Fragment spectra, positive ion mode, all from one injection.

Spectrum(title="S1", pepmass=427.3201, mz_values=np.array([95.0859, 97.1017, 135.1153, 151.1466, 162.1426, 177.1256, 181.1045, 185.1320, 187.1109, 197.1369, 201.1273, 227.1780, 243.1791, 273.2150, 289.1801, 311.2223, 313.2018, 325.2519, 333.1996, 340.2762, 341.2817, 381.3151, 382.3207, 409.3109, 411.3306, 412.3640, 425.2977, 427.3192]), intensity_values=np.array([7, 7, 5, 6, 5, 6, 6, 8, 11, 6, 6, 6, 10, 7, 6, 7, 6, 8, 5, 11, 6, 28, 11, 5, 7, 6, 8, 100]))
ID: Neutral losses: H2O to 409.3109, CH2O2 to 381.3151. Assigned ions: 381.3151 C27H41O+, 325.2519 C23H33O+, 187.1109 C13H15O+, 185.1320 C14H17+. Best ion formula, uncertain: C28H43O3+. (p = 0.86). Eluted at 7.5 min.

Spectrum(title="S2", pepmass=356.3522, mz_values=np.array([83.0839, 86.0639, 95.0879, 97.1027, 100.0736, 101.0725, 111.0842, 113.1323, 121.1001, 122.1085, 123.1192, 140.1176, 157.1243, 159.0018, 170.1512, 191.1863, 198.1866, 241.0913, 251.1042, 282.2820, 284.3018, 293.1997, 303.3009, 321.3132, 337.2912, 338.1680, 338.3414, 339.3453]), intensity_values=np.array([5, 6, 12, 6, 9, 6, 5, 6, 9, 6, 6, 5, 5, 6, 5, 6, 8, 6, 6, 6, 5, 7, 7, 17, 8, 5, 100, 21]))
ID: Neutral losses: H2O to 338.3414, H2O + NH3 to 321.3132. Fragments: 338.3414 C22H44NO+, 321.3132 C22H41O+, 198.1866 C12H24NO+, 113.1323 C8H17+. Ion C22H46NO2+, likely [M+H]+ of C22H45NO2; structure open. (p = 0.72). Eluted at 7.4 min.

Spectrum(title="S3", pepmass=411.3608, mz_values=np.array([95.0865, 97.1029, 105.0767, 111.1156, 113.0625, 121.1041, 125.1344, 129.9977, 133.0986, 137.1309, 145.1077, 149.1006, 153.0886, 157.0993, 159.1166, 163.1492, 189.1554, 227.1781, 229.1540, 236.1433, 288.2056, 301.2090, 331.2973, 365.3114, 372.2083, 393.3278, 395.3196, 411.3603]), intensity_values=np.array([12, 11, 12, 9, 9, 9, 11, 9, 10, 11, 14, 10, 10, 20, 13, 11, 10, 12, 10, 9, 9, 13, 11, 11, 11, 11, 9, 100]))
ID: Best ion formula, uncertain: C29H47O+. A better scan would help confirm this. Eluted at 7.5 min.

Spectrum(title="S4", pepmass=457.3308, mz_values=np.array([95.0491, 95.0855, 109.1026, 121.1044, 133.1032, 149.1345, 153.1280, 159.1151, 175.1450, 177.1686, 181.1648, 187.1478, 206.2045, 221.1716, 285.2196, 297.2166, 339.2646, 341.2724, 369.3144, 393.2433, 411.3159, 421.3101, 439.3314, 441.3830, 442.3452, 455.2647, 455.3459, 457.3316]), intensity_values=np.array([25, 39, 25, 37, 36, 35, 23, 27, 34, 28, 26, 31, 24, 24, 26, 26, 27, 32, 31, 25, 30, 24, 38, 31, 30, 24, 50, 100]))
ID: Neutral losses: 2 H2O to 421.3101. Composition C29H45O4+; not identified further. A better scan would help confirm this. Much of the strong signal is not assigned to this ion. Eluted at 7.3 min.

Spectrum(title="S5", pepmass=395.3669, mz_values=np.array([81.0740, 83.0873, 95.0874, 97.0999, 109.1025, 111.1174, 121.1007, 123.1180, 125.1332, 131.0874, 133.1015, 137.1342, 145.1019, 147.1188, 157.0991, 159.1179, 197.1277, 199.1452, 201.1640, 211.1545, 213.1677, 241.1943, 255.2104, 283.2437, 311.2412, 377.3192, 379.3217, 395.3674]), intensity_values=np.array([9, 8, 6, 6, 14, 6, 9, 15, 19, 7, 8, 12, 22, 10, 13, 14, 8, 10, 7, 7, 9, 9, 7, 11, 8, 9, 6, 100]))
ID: Peaks explained: 283.2437 C21H31+, 241.1943 C18H25+, 145.1019 C11H13+, 133.1015 C10H13+, 125.1332 C9H17+, 121.1007 C9H13+. Composition C29H47+; not identified further. Eluted at 7.3 min.

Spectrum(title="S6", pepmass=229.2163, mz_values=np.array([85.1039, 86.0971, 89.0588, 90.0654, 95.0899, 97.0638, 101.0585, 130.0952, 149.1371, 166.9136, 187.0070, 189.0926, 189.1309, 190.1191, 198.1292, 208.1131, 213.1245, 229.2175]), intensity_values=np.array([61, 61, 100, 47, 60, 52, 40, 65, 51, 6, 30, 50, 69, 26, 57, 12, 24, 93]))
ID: By mass alone: 89.0588 C4H9O2+. No confident formula. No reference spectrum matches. Eluted at 7.3 min.

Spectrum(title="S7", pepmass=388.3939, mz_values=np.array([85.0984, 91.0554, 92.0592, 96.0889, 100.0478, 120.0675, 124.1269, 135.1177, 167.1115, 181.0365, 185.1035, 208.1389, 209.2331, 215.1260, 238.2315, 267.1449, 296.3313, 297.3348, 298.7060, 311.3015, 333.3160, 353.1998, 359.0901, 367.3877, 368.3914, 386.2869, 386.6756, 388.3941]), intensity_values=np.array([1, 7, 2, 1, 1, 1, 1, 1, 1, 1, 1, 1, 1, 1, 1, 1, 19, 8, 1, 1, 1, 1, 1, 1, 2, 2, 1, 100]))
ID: Peaks explained: 296.3313 C20H42N+, 135.1177 C10H15+. Tentatively N-Benzyldimethylstearyl ammonium, CCCCCCCCCCCCCCCCCC[N+](C)(C)Cc1ccccc1 or a related isomer (C27H50N, [M]+). Class: Benzene and substituted derivatives. (p = 0.62). Eluted at 7.3 min.
Possible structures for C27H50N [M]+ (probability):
- 0.62 N-Benzyldimethylstearyl ammonium, CCCCCCCCCCCCCCCCCC[N+](C)(C)Cc1ccccc1
- 0.04 benzyl-methyl-octyl-undecylazanium, CCCCCCCCCCC[N+](C)(CCCCCCCC)Cc1ccccc1
- 0.34 none of these

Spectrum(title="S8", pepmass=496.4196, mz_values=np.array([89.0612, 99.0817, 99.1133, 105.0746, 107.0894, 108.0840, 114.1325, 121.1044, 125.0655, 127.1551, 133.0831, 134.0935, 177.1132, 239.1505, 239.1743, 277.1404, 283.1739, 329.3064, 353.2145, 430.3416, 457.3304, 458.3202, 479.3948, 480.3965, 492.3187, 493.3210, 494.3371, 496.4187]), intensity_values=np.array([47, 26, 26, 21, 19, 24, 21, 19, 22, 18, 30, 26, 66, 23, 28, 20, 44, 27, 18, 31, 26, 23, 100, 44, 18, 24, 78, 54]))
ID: Peaks explained: 479.3948 C26H55O7+, 283.1739 C12H27O7+, 239.1505 C10H23O6+. Best ion formula, uncertain: C26H58NO7+. Much of the strong signal is not assigned to this ion. Eluted at 7.6 min.

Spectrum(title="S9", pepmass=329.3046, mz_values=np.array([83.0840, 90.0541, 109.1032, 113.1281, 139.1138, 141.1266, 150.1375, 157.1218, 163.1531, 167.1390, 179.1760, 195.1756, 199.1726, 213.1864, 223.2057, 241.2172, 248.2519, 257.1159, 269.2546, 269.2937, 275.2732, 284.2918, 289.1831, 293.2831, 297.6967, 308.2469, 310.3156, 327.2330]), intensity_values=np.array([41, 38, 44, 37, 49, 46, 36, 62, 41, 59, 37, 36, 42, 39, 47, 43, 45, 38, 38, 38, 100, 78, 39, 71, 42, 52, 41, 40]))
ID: Neutral losses: 2 H2O to 293.2831, 3 H2O to 275.2732. Peaks explained: 293.2831 C20H37O+, 275.2732 C20H35+, 157.1218 C9H17O2+. Best ion formula, uncertain: C20H41O3+. Much of the strong signal is not assigned to this ion. Eluted at 7.3 min.

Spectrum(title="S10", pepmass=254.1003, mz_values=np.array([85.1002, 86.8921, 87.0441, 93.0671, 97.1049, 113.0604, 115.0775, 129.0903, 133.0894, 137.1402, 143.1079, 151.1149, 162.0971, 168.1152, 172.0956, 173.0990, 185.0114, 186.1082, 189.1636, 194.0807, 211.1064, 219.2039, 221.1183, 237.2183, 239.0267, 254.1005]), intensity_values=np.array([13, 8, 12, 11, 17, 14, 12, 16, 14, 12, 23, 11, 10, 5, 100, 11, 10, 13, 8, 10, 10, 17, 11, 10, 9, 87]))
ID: Assigned ions: 194.0807 C10H12NO3+, 129.0903 C7H13O2+, 113.0604 C6H9O2+, 87.0441 C4H7O2+, 85.1002 C6H13+. Best ion formula, uncertain: C10H17NNaO5+. Eluted at 7.5 min.

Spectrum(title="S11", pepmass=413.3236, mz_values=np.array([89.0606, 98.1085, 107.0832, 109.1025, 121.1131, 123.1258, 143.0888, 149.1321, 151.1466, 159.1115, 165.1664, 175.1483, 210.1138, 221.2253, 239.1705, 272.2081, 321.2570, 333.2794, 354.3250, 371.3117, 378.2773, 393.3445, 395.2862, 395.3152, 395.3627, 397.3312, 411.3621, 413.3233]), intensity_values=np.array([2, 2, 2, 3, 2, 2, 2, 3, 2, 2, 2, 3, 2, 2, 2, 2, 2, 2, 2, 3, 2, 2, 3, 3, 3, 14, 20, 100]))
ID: Neutral losses: C2H2O to 371.3117. By mass alone: 149.1321 C11H17+, 89.0606 C4H9O2+. No confident formula. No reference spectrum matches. Eluted at 7.6 min.

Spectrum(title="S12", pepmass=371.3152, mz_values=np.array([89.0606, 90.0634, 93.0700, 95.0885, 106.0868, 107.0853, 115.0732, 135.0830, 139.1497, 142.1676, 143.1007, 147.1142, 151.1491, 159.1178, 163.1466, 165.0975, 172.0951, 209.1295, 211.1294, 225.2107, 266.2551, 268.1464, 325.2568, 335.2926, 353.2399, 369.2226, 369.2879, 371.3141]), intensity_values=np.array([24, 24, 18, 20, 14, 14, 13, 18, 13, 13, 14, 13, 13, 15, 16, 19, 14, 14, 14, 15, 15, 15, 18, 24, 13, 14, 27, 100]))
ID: Neutral losses: 2 H2O to 335.2926. Best ion formula, uncertain: C22H43O4+. Much of the strong signal is not assigned to this ion. Eluted at 7.6 min.

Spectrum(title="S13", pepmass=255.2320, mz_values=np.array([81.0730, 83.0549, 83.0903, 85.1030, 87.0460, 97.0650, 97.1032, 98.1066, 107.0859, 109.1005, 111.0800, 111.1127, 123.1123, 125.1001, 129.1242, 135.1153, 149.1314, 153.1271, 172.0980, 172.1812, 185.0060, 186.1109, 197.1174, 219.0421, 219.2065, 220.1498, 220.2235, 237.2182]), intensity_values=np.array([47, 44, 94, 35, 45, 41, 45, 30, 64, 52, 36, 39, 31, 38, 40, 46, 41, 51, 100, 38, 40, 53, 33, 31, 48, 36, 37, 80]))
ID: By mass alone: 109.1005 C8H13+. No confident formula. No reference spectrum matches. Eluted at 7.4 min.

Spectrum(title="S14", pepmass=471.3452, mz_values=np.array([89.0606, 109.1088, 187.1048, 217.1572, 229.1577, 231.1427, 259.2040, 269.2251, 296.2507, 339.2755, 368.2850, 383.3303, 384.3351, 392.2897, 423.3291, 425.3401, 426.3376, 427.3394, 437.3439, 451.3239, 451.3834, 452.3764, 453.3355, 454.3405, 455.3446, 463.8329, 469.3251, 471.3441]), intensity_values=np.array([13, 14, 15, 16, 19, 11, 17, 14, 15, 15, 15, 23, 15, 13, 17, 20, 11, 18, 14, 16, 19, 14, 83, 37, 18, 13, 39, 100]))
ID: Neutral losses: H2O to 453.3355, CH2O2 to 425.3401. Best ion formula, uncertain: C30H47O4+. A better scan would help confirm this. Eluted at 7.4 min.

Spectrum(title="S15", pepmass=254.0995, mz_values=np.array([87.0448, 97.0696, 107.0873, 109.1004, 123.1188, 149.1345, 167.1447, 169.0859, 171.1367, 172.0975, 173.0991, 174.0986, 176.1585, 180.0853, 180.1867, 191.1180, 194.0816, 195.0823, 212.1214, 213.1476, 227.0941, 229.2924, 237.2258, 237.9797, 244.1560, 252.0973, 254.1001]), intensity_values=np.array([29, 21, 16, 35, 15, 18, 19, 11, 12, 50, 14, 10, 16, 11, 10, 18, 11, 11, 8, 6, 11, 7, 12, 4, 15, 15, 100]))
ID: Peaks explained: 172.0975 C8H14NO3+, 109.1004 C8H13+. Best ion formula, uncertain: C10H17NNaO5+. Eluted at 7.6 min.

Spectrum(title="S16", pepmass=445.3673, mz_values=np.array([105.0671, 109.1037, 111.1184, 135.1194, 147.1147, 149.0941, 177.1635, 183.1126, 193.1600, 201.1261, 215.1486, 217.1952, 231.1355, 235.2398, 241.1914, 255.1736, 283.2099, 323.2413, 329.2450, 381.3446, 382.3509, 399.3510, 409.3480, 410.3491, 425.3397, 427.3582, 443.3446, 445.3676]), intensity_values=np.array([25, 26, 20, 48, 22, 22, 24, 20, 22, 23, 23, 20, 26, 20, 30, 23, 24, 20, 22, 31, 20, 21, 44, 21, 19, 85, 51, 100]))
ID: Neutral losses: H2O to 427.3582. Main product ions: 427.3582 C29H47O2+, 409.3480 C29H45O+, 217.1952 C16H25+, 201.1261 C14H17O+, 177.1635 C13H21+. Best ion formula, uncertain: C29H49O3+. Much of the strong signal is not assigned to this ion. Eluted at 8.1 min.

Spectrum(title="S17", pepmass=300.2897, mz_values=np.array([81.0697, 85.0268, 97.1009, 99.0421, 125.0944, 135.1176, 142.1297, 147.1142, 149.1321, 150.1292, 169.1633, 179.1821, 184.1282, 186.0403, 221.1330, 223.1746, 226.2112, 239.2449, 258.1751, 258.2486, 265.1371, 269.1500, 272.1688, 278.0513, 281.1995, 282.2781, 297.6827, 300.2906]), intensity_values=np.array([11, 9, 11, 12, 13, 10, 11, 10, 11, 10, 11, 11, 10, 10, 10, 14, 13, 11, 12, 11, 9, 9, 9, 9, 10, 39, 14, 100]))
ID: Neutral losses: H2O to 282.2781. Peaks explained: 282.2781 C18H36NO+, 97.1009 C7H13+. Composition C18H38NO2+; not identified further. Eluted at 7.5 min.

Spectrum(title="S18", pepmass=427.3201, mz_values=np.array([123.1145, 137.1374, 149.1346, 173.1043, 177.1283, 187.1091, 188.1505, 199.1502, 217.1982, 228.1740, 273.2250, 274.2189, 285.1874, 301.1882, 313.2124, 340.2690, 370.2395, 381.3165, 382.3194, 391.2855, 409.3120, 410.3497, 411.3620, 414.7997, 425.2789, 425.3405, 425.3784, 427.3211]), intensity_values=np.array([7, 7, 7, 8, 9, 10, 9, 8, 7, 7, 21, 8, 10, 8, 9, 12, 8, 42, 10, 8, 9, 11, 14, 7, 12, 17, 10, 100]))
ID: Peaks explained: 409.3120 C28H41O2+, 381.3165 C27H41O+, 177.1283 C12H17O+. Best ion formula, uncertain: C28H43O3+. Eluted at 7.5 min.

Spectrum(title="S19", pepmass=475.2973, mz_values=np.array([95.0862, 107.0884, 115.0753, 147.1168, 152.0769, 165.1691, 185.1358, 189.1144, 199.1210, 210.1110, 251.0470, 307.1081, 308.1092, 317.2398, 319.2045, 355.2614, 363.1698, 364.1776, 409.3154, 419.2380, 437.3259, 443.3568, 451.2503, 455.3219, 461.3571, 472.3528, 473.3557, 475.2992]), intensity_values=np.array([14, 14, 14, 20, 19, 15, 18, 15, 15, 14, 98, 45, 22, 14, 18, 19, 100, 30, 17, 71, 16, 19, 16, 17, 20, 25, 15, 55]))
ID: Fragments: 363.1698 C20H28O4P+, 319.2045 C16H32O4P+, 307.1081 C16H20O4P+, 251.0470 C12H12O4P+, 147.1168 C11H15+, 95.0862 C7H11+. Ion C28H44O4P+, likely [M+H]+ of C28H43O4P; structure open. Eluted at 7.7 min.

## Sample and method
Species: Homo sapiens
Instrument: maXis
Preparation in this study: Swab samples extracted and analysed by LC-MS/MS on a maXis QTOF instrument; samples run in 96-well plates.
This injection: material: skin of right hand
Title: Amazon skin and environmental samples
Tags: Amazon, skin, environment
